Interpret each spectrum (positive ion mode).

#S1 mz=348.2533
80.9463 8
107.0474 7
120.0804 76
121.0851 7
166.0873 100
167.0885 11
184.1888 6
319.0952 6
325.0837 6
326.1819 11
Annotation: Ion formula C21H34NO3+; adduct and structure open. A better scan would help confirm this. Eluted at 5.2 min.

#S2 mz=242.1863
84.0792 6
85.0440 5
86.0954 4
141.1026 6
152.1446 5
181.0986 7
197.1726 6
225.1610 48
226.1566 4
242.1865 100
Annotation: Low-mass fragments fit 86.0954 C5H12N+, 84.0792 C5H10N+. Eluted at 5.3 min.

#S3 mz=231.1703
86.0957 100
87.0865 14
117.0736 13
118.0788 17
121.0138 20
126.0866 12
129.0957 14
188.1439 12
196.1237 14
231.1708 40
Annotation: Ion formula C11H23N2O3+; adduct and structure open. A better scan would help confirm this. Eluted at 5.3 min.

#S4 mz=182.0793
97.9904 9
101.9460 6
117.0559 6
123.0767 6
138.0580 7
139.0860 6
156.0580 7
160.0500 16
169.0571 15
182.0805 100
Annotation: Unassigned. Eluted at 5.4 min.

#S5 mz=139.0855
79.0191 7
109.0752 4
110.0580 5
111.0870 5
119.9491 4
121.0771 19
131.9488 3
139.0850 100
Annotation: Neutral losses: CH2O to 109.0752. Ion formula C7H11N2O+; adduct and structure open. A better scan would help confirm this. Eluted at 5.6 min.

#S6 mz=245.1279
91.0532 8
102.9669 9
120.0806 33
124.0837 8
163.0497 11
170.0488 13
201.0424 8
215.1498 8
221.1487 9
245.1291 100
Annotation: Low-mass fragments fit 120.0806 C8H10N+, 91.0532 C7H7+. Eluted at 5.8 min.

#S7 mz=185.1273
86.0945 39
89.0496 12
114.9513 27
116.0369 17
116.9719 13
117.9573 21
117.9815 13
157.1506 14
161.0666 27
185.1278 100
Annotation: Not annotated. Eluted at 5.9 min.

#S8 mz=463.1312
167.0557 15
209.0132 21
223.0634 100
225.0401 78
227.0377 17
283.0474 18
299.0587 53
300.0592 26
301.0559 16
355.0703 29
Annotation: Tentative composition C23H22F3N2O3S+. Eluted at 5.9 min.

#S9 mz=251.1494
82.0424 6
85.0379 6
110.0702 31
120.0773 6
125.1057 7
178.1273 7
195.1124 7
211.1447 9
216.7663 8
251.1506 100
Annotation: Low-mass fragments fit 125.1057 C7H13N2+, 110.0702 C5H8N3+. Eluted at 6.0 min.

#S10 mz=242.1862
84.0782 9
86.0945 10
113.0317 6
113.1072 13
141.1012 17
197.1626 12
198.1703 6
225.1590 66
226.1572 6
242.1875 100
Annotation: Neutral losses: NH3 to 225.1590, CH3NO to 197.1626. Low-mass fragments fit 141.1012 C7H13N2O+, 113.1072 C6H13N2+. Tentative formulas, best first: C12H24N3O2+, score 0.97. Top candidate: [M+H]+ of C12H23N3O2. Eluted at 6.0 min.

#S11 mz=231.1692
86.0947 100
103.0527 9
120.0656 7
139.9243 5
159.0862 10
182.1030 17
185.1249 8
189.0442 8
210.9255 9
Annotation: Tentatively H-Ile-Val-OH, CCC(C)C(N)C(=O)NC(C(=O)O)C(C)C or a related isomer (C11H22N2O3, [M+H]+). A better scan would help confirm this. Eluted at 6.0 min.
Candidates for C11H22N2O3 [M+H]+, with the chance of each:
H-Ile-Val-OH, CCC(C)C(N)C(=O)NC(C(=O)O)C(C)C (0.47)
Leucylvaline, CC(C)CC(N)C(=O)NC(C(=O)O)C(C)C (0.06)
other (0.47)

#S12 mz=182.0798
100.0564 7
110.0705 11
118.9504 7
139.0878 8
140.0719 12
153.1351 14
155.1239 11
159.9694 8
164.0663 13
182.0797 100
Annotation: Ion formula C9H12NO3+; adduct and structure open. A better scan would help confirm this. Eluted at 6.0 min.

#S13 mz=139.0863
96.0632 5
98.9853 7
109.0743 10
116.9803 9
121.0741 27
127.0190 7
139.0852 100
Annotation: Neutral losses: H2O to 121.0741, CH2O to 109.0743. Ion C7H11N2O+, likely [M+H]+ of C7H10N2O; structure open. Eluted at 6.2 min.
Candidates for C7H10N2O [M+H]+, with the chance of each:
(5,6-dimethylpyrimidin-4-yl)methanol, Cc1ncnc(CO)c1C (0.13)
2-(5-methylpyrimidin-2-yl)ethanol, Cc1cnc(CCO)nc1 (0.05)
(5,6-dimethylpyrazin-2-yl)methanol, Cc1ncc(CO)nc1C (0.04)
other (0.78)

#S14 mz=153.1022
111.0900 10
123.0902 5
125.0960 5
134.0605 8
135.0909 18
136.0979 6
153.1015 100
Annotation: Neutral losses: H2O to 135.0909, CH2O to 123.0902, C2H2O to 111.0900. Ion C8H13N2O+, likely [M+H]+ of C8H12N2O; structure open. Eluted at 6.3 min.
Candidates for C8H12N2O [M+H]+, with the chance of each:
1-(6-amino-3-methyl-2,3-dihydropyridin-5-yl)ethanone, CC(=O)C1=CC(C)CN=C1N (0.09)
CCc1nc(CO)cnc1C (in silico) (0.05)
other (0.86)

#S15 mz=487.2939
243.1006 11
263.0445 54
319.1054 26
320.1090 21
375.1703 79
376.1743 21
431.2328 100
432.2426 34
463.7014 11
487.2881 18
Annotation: Tentatively CC(C)(C)c1cc2c(c(C(C)(C)C)c1)OP(=O)(O)Oc1c(cc(C(C)(C)C)cc1C(C)(C)C)C2 (C29H43O4P, [M+H]+). Class: Organic phosphoric acids and derivatives. Eluted at 6.3 min.
Candidates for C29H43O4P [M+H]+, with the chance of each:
CC(C)(C)c1cc2c(c(C(C)(C)C)c1)OP(=O)(O)Oc1c(cc(C(C)(C)C)cc1C(C)(C)C)C2 (0.51)
COP1(=O)Oc2c(cc(C(C)(C)C)cc2C(C)(C)C)-c2cc(C(C)(C)C)cc(C(C)(C)C)c2O1 (0.03)
CC(C)(C)c1cc(C(C)(C)C)c2cc1Cc1cc(c(C(C)(C)C)cc1C(C)(C)C)OP(=O)(O)O2 (0.03)
other (0.43)

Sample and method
Mass spectrometer: maXis 4G
Run type: blank
Title: AMG Bloom Attack
Accession: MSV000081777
